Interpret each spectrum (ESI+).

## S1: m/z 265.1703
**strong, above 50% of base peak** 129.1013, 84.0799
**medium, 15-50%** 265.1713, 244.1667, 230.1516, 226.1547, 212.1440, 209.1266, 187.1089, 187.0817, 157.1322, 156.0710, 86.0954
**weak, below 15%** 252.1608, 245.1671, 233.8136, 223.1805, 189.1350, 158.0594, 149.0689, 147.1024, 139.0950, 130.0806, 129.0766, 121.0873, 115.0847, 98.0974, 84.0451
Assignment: Low-mass fragments fit 98.0974 C6H12N+, 86.0954 C5H12N+, 84.0799 C5H10N+. Commonly read as 86.0954 (leucine or isoleucine immonium), 84.0799 (lysine or pipecolate immonium), though other structures fit. Retention 63 s.

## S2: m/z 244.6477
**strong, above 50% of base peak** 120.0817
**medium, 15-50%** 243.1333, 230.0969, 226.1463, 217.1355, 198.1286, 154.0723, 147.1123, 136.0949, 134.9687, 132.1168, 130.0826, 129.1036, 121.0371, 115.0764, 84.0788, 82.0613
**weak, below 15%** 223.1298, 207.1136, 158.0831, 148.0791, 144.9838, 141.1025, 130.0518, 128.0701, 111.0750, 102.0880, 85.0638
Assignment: No annotation. Retention 62 s.

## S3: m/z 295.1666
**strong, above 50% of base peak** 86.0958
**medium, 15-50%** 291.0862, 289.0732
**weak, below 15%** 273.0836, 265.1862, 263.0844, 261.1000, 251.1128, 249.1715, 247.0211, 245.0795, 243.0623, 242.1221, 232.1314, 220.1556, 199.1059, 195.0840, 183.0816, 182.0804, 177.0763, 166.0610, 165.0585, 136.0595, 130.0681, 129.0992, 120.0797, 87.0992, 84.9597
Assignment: Likely H-Leu-Tyr-OH, CC(C)CC(N)C(=O)NC(Cc1ccc(O)cc1)C(=O)O or a close isomer (C15H22N2O4, [M+H]+). Class: Carboxylic acids and derivatives. A better scan would help confirm this. Estimated probability 0.74. Retention 64 s.
Peak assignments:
232.1314 = C14H18NO2+ (CH5NO2 lost)
199.1059 = C9H15N2O3+ (C6H8O lost)
182.0804 = C9H12NO3+ (C6H11NO lost)
136.0595 = C4H10NO4+ (C11H13N lost)
120.0797 = C8H10N+ (C7H13NO4 lost)
86.0958 = C5H12N+
Structure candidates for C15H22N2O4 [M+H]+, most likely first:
H-Leu-Tyr-OH, CC(C)CC(N)C(=O)NC(Cc1ccc(O)cc1)C(=O)O (0.41)
Ile-Tyr, CCC(C)C(N)C(=O)NC(Cc1ccc(O)cc1)C(=O)O (0.27)
not listed (0.32)

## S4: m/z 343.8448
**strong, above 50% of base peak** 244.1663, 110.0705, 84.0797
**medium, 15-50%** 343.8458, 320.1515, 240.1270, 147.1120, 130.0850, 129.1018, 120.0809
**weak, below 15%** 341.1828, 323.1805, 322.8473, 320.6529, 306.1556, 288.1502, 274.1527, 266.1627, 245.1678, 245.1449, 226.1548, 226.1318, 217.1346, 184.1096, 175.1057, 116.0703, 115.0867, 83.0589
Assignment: Low-mass fragments fit 120.0809 C8H10N+, 116.0703 C5H10NO2+, 115.0867 C5H11N2O+, 84.0797 C5H10N+. Commonly read as 120.0809 (phenylalanine immonium), 84.0797 (lysine or pipecolate immonium), though other structures fit. Retention 48 s.

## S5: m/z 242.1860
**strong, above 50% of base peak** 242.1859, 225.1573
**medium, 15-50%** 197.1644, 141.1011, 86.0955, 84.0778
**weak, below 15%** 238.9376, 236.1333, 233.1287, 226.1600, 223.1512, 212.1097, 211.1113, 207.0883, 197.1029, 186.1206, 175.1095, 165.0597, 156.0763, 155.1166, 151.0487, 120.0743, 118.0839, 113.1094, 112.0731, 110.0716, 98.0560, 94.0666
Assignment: Best ion formula, uncertain: C12H24N3O2+. Estimated probability 0.82. Retention 45 s.
Peak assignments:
242.1859 = C12H24N3O2+ precursor
225.1573 = C12H21N2O2+ (NH3 lost)
197.1644 = C11H21N2O+ (CH3NO lost)
156.0763 = C6H10N3O2+ (C6H14 lost)
155.1166 = C8H15N2O+ (C4H9NO lost)
141.1011 = C7H13N2O+ (C5H11NO lost)
110.0716 = C5H8N3+ (C7H16O2 lost)
86.0955 = C5H12N+ (C7H12N2O2 lost)
Structure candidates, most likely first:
3-(4-aminobutyl)-6-(2-methylpropyl)piperazine-2,5-dione, CC(C)CC1NC(=O)C(CCCCN)NC1=O as [M+H]+ (0.15)
H-Lys-Leu-OH, CC(C)CC(NC(=O)C(N)CCCCN)C(=O)O as [M+H-H2O]+ (0.09)
not listed (0.76)

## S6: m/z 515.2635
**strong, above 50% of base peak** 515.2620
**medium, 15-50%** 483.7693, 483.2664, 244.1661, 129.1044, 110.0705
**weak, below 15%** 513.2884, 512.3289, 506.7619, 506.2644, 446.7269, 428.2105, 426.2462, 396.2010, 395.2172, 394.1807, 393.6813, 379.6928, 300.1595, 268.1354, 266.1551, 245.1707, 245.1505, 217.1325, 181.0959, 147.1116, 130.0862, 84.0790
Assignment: Low-mass fragments fit 84.0790 C5H10N+. Commonly read as 84.0790 (lysine or pipecolate immonium), though other structures fit. Retention 50 s.

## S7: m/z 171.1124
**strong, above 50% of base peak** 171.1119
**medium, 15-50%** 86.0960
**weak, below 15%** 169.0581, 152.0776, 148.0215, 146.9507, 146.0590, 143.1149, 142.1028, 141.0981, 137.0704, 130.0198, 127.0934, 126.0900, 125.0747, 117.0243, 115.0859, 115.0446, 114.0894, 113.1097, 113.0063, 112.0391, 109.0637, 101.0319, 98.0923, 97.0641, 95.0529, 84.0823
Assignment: Likely formula C8H14N2O2 ([M+H]+, ion C8H15N2O2+). A better scan would help confirm this. Estimated probability 0.76. Retention 65 s.
Peak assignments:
171.1119 = C8H15N2O2+ precursor
137.0704 = C7H9N2O+ (CH6O lost)
126.0900 = C7H12NO+ (CH3NO lost)
115.0859 = C5H11N2O+ (C3H4O lost)
114.0894 = C6H12NO+ (C2H3NO lost)
112.0391 = C5H6NO2+ (C3H9N lost)
109.0637 = C7H9O+ (CH6N2O lost)
97.0641 = C6H9O+ (C2H6N2O lost)
86.0960 = C5H12N+ (C3H3NO2 lost)
Structure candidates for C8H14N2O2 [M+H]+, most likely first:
2-methyl-5-propan-2-yl-2,5-dihydropyrazine-3,6-diol, CC1N=C(O)C(C(C)C)N=C1O (0.07)
Levetiracetam, CCC(C(N)=O)N1CCCC1=O (0.03)
not listed (0.90)

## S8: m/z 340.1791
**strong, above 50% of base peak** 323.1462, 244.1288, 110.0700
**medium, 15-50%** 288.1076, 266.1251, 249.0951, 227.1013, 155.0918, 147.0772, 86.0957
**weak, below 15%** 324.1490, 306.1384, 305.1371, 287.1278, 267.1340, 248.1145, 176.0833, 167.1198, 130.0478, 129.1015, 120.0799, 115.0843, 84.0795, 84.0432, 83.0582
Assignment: [M+H]+ of C18H21N5O2; best candidate, uncertain: Alogliptin, Cn1c(=O)cc(N2CCCC(N)C2)n(Cc2ccccc2C#N)c1=O. A better scan would help confirm this. Estimated probability 0.51. Retention 58 s.
Peak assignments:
323.1462 = C18H19N4O2+ (NH3 lost)
305.1371 = C18H17N4O+ (H2O + NH3 lost)
287.1278 = C18H15N4+ (2 H2O + NH3 lost)
248.1145 = C11H14N5O2+ (C7H8 lost)
155.0918 = C6H11N4O+ (C12H11NO lost)
129.1015 = C6H13N2O+
120.0799 = C8H10N+
110.0700 = C5H8N3+
86.0957 = C5H12N+
84.0795 = C5H10N+
84.0432 = C4H6NO+
Structure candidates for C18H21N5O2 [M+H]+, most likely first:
Alogliptin, Cn1c(=O)cc(N2CCCC(N)C2)n(Cc2ccccc2C#N)c1=O (0.51)
not listed (0.49)

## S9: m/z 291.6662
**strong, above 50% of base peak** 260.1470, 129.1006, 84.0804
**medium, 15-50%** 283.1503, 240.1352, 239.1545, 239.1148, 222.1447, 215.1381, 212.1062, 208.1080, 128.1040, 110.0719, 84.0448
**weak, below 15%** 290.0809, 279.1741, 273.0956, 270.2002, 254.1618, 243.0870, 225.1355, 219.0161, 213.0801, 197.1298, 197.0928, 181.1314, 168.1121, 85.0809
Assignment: Low-mass fragments fit 84.0804 C5H10N+, 84.0448 C4H6NO+. Commonly read as 84.0804 (lysine or pipecolate immonium), 84.0448 (glutamate or glutamine fragment), though other structures fit. Retention 50 s.

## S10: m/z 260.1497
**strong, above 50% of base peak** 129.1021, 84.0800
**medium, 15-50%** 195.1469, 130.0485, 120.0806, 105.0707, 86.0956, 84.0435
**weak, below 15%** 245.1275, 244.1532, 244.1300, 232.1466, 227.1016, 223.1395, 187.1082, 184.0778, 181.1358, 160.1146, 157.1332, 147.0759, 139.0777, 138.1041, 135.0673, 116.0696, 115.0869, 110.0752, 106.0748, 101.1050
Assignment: Best ion formula, uncertain: C12H22NO5+. This spectrum alone may not be enough to confirm it. Estimated probability 0.62. Retention 58 s.
Peak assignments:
130.0485 = C5H8NO3+ (C7H14O2 lost)
120.0806 = C8H10N+ (C4H12O5 lost)
116.0696 = C5H10NO2+ (C7H12O3 lost)
105.0707 = C8H9+ (C4H13NO5 lost)
86.0956 = C5H12N+ (C7H10O5 lost)
84.0800 = C5H10N+ (C7H12O5 lost)
84.0435 = C4H6NO+ (C8H16O4 lost)

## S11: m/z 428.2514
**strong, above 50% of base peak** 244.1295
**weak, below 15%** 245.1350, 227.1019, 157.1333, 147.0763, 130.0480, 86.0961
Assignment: Likely formula C19H33N5O6 ([M+H]+, ion C19H34N5O6+). A better scan would help confirm this. Estimated probability 0.90. Retention 61 s.
Peak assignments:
244.1295 = C10H18N3O4+ (C9H16N2O2 lost)
227.1019 = C10H15N2O4+
157.1333 = C8H17N2O+
147.0763 = C5H11N2O3+
86.0961 = C5H12N+
Structure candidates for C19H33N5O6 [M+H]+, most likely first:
CC(C)CC(NC(=O)C(C)N)C(=O)N1CCCC1C(=O)NC(CCC(N)=O)C(=O)O (in silico) (0.12)
CCC(C)C(NC(=O)C(C)N)C(=O)N1CCCC1C(=O)NC(CCC(N)=O)C(=O)O (in silico) (0.07)
not listed (0.81)

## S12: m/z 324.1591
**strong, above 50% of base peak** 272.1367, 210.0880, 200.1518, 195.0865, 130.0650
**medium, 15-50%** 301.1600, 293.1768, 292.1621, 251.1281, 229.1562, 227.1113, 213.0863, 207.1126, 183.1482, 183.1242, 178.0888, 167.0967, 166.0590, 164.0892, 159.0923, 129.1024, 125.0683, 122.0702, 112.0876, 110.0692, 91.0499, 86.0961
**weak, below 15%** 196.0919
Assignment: Low-mass fragments fit 130.0650 C9H8N+, 86.0961 C5H12N+. Commonly read as 130.0650 (indole methylene), 86.0961 (leucine or isoleucine immonium), though other structures fit. Retention 58 s.

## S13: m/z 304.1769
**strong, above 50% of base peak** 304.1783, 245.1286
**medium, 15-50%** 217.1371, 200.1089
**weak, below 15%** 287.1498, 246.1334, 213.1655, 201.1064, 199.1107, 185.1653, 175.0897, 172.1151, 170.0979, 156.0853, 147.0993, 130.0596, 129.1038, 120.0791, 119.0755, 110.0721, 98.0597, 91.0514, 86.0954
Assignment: Likely N=C(N)NCCCC1NC(=O)C(Cc2ccccc2)NC1=O or a close isomer (C15H21N5O2, [M+H]+). Estimated probability 0.76. Retention 51 s.
Peak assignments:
304.1783 = C15H22N5O2+ precursor
287.1498 = C15H19N4O2+ (NH3 lost)
245.1286 = C14H17N2O2+ (CH5N3 lost)
130.0596 = C4H8N3O2+ (C11H14N2 lost)
120.0791 = C8H10N+ (C7H12N4O2 lost)
98.0597 = C5H8NO+
91.0514 = C2H7N2O2+
86.0954 = C5H12N+
Structure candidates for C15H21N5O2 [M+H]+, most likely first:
N=C(N)NCCCC1NC(=O)C(Cc2ccccc2)NC1=O (0.76)
not listed (0.24)

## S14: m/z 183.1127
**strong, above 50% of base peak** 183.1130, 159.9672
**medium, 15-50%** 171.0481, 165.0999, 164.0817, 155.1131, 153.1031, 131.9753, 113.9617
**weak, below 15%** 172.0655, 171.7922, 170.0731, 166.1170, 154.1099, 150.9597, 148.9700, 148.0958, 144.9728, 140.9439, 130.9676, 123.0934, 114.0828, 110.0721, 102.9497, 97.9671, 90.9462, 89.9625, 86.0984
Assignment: Ion formula C9H15N2O2+; adduct and structure open. A better scan would help confirm this. Some main peaks are unassigned, so the spectrum may be mixed. Retention 52 s.

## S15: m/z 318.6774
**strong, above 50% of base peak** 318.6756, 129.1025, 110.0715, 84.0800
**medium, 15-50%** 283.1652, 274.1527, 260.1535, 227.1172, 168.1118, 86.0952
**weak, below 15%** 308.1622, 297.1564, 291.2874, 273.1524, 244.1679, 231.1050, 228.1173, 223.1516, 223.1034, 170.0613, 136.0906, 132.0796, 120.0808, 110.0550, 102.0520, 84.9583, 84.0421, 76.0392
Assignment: Low-mass fragments fit 86.0952 C5H12N+, 84.0800 C5H10N+, 76.0392 C2H6NO2+. Commonly read as 86.0952 (leucine or isoleucine immonium), 84.0800 (lysine or pipecolate immonium), though other structures fit. Retention 55 s.

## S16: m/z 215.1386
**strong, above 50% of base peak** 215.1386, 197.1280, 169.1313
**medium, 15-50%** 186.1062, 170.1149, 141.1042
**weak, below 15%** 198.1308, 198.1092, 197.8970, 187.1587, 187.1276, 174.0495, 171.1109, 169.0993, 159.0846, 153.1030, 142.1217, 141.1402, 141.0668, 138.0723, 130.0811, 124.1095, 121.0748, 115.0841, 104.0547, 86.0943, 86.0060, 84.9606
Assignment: Likely formula C10H18N2O3 ([M+H]+, ion C10H19N2O3+). Retention 45 s.

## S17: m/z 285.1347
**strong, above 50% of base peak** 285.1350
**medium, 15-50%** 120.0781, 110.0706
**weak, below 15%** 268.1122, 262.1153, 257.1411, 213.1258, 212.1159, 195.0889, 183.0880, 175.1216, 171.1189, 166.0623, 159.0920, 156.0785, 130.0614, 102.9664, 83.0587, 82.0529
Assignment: Tentatively CYCLO(-HIS-PHE), O=C1NC(Cc2cnc[nH]2)C(=O)NC1Cc1ccccc1 or a related isomer (C15H16N4O2, [M+H]+). Estimated probability 0.67. Retention 53 s.
Peak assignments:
285.1350 = C15H17N4O2+ precursor
257.1411 = C14H17N4O+ (CO lost)
212.1159 = C13H14N3+ (C2H3NO2 lost)
195.0889 = C8H11N4O2+ (C7H6 lost)
183.0880 = C7H11N4O2+ (C8H6 lost)
175.1216 = C11H15N2+ (C4H2N2O2 lost)
166.0623 = C7H8N3O2+ (C8H9N lost)
159.0920 = C10H11N2+ (C5H6N2O2 lost)
130.0614 = C4H8N3O2+ (C11H9N lost)
120.0781 = C3H10N3O2+ (C12H7N lost)
110.0706 = C5H8N3+ (C10H9NO2 lost)
Structure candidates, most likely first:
CYCLO(-HIS-PHE), O=C1NC(Cc2cnc[nH]2)C(=O)NC1Cc1ccccc1 as [M+H]+ (0.67)
Phe-his, NC(Cc1ccccc1)C(=O)NC(Cc1cnc[nH]1)C(=O)O as [M+H-H2O]+ (0.09)
not listed (0.24)

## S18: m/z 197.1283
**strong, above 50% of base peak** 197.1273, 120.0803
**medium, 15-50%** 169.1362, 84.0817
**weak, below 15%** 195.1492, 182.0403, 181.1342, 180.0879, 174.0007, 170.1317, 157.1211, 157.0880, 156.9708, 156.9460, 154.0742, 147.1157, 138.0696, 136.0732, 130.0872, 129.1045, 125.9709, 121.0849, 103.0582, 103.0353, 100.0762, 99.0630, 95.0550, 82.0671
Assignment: Best ion formula, uncertain: C10H17N2O2+. Estimated probability 0.56. Retention 48 s.
Peak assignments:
197.1273 = C10H17N2O2+ precursor
157.1211 = C9H17O2+ (CN2 lost)
130.0872 = C6H12NO2+ (C4H5N lost)
120.0803 = C8H10N+ (C2H7NO2 lost)
100.0762 = C5H10NO+ (C5H7NO lost)
84.0817 = C5H10N+ (C5H7NO2 lost)

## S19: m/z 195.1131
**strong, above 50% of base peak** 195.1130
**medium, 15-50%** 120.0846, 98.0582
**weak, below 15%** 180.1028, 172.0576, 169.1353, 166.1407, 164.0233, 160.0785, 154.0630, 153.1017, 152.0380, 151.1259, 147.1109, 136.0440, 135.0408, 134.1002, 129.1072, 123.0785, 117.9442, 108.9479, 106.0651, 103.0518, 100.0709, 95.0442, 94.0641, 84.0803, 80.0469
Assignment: Best ion formula, uncertain: C10H15N2O2+. A better scan would help confirm this. Retention 54 s.

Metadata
Source given for the study: Escherichia coli
Mass spectrometer: maXis 4G
Study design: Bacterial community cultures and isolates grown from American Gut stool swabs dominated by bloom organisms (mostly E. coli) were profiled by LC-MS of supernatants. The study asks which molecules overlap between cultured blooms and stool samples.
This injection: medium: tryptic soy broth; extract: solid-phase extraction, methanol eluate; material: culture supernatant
Project: AMG Bloom Attack
Repository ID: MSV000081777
